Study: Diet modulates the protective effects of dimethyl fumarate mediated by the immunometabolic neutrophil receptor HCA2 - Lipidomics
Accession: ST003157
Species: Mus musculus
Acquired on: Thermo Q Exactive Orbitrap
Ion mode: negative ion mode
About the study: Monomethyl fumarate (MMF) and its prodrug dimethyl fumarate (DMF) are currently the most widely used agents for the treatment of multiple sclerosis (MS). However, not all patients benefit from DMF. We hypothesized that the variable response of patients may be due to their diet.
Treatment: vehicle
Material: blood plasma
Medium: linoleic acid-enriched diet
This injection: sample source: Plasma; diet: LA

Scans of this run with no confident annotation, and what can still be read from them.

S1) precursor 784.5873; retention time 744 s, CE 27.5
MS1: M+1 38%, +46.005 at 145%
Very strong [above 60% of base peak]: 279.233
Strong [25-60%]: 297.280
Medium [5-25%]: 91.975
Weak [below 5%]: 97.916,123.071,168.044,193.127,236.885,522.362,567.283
C44H83NO8P-; most likely C44H84NO8P as [M-H]-. No structure assigned. Likely class: Glycerophospholipids.
Annotated peaks: 297.280: C19H37O2- | 279.233: C18H31O2-

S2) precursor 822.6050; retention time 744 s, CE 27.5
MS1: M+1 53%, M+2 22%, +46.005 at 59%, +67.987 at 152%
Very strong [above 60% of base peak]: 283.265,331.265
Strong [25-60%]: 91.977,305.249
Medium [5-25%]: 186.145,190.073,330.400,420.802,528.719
C47H85NO8P-; most likely C47H86NO8P as [M-H]-. No structure assigned. Likely class: Glycerophospholipids.
Candidates for C47H86NO8P [M-H]-, with the chance of each: CCCCCC=CCC=CCC=CCC=CCCCCCC(=O)OC(COC(=O)CCCCCCCCCCCCCCCCC)COP(=O)(O)OCCN(C)C, p=0.19 | CCCCCC=CCC=CCC=CCC=CCCCCCC(=O)OCC(COP(=O)(O)OCCN(C)C)OC(=O)CCCCCCCCCCCCCCCCC, p=0.10 | CCCCCC=CCC=CCC=CCCCCCCC(=O)OCC(COP(=O)(O)OCCN(C)C)OC(=O)CCCCCCCCCC=CCCCCCCCC, p=0.05 | not listed, p=0.66
Annotated peaks: 331.265: C22H35O2- | 305.249: C20H33O2- | 283.265: C18H35O2- | 190.073: C7H12NO5-

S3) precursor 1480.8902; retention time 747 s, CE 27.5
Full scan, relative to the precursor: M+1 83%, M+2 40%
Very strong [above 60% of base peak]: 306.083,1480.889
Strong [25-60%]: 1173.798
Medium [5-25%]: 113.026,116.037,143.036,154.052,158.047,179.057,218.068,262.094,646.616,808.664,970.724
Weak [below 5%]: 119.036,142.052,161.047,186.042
Tentative composition C73H130N3O27-.
Annotated peaks: 1480.889: C73H130N3O27- (precursor) | 306.083: C11H16NO9- | 262.094: C10H16NO7- | 218.068: C8H12NO6- | 186.042: C7H8NO5- | 179.057: C6H11O6- | 158.047: C6H8NO4- | 154.052: C7H8NO3- | 143.036: C6H7O4- | 119.036: C4H7O4- | 116.037: C4H6NO3- | 113.026: C5H5O3-

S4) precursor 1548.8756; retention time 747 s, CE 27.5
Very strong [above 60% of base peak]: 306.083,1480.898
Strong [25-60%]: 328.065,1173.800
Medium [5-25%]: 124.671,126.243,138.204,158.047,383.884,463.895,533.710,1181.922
C74H131N3NaO29-; most likely C73H131N3O27 as [M-H+HCOONa]-. No structure assigned. Another ion of the same compound would help confirm this.
Annotated peaks: 158.047: C6H8NO4-

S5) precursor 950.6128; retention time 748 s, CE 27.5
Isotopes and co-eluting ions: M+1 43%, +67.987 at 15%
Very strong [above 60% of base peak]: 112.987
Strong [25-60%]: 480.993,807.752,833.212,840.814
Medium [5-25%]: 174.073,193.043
Tentatively the lipid PS 44:6 (C50H86NO10P, [M+CH3COO]-).

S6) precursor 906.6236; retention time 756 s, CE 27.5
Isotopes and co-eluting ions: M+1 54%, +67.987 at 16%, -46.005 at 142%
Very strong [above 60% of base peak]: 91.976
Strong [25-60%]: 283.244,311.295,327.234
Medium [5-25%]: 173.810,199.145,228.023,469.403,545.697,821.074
Tentative composition C51H89NO10P-.
Annotated peaks: 469.403: C32H53O2- | 311.295: C20H39O2- | 283.244: C21H31-

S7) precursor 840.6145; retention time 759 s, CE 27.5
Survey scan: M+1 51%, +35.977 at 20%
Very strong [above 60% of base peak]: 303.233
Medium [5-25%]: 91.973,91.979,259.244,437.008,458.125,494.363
C47H87NO9P-; most likely C46H86NO7P as [M+HCOO]-. No structure assigned. Likely class: Glycerophospholipids. This scan alone may not settle the call.
Annotated peaks: 494.363: C25H53NO6P- | 303.233: C20H31O2- | 259.244: C19H31-

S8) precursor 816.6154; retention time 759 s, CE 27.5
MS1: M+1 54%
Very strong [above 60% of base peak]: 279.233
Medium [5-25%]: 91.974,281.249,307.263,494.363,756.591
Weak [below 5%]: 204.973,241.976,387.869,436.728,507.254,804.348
C45H87NO9P-; most likely C44H86NO7P as [M+HCOO]-. No structure assigned. Likely class: Glycerophospholipids.
Annotated peaks: 756.591: C43H83NO7P- | 494.363: C25H53NO6P- | 307.263: C20H35O2- | 281.249: C18H33O2- | 279.233: C18H31O2-

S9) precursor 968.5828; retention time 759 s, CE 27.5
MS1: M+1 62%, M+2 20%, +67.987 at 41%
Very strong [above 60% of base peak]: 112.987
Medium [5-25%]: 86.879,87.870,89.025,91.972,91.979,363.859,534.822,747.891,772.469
Tentative composition C49H86F3NO12P-. Another ion of the same compound would help confirm this.
Annotated peaks: 89.025: C3H5O3-

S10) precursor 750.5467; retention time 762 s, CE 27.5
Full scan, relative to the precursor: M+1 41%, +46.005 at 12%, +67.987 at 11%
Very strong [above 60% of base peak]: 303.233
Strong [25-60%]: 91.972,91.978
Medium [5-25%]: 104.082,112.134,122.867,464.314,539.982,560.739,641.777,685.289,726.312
Tentatively the lipid PE O-38:5 (C43H78NO7P, [M-H]-). Some main peaks are unassigned, so the spectrum may be mixed.

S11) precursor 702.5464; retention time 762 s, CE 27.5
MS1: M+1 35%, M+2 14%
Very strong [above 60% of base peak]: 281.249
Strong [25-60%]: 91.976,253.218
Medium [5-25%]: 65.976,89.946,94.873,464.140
Likely the lipid PE O-34:1 (C39H78NO7P, [M-H]-). This scan alone may not settle the call.
Annotated peaks: 281.249: C18H33O2- | 253.218: C16H29O2-

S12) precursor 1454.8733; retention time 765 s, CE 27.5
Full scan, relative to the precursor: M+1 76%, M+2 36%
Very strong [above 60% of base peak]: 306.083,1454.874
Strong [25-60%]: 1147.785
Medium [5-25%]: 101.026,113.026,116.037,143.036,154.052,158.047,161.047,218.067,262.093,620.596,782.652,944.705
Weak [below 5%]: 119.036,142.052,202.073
Tentative composition C71H128N3O27-. Likely class: Sphingolipids.
Annotated peaks: 1454.874: C71H128N3O27- (precursor) | 306.083: C11H16NO9- | 262.093: C10H16NO7- | 218.067: C8H12NO6- | 202.073: C8H12NO5- | 161.047: C6H9O5- | 158.047: C6H8NO4- | 154.052: C7H8NO3- | 143.036: C6H7O4- | 142.052: C6H8NO3- | 119.036: C4H7O4- | 116.037: C4H6NO3- | 113.026: C5H5O3- | 101.026: C4H5O3-

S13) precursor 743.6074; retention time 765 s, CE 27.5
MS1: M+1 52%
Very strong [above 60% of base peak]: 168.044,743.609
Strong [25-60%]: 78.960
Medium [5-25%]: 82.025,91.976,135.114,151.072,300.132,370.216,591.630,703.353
Tentatively the lipid SM 37:1;O2 (C42H85N2O6P, [M-H]-).
Annotated peaks: 743.609: C42H84N2O6P- (precursor) | 168.044: C4H11NO4P- | 135.114: C5H15N2O2- | 78.960: O3P-

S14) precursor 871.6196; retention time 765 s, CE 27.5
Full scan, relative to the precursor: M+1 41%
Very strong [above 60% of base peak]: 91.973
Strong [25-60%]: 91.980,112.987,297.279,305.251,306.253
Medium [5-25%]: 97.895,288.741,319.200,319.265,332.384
Tentative composition C48H89NO10P-. The selected precursor is its M+1 isotope peak.

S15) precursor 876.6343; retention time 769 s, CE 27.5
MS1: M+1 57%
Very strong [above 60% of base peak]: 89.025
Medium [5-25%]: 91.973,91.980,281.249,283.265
Tentative composition C47H91NO11P-. Another ion of the same compound would help confirm this.
Annotated peaks: 283.265: C18H35O2- | 281.249: C18H33O2- | 89.025: C3H5O3-
